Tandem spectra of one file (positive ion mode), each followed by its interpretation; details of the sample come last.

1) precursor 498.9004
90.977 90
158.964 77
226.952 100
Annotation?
Probably not a sample metabolite as such: salt cluster ion, C7H3O10F6Na6+. Retention time: 8.2 min.

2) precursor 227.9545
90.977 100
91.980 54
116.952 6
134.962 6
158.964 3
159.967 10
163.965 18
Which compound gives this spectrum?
Reads as inorganic or metal-containing ion. Retention time: 8.7 min.

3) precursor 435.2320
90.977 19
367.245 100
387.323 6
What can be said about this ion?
Formula candidates: C19H35N2O9+ (score 0.11, explains 59%). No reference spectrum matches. Retention time: 6.1 min.

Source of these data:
Organism: Homo sapiens
Acquired on: Q Exactive
Sample: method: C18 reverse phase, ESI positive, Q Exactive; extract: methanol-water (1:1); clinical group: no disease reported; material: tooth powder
Title: phase2 1000 teeth
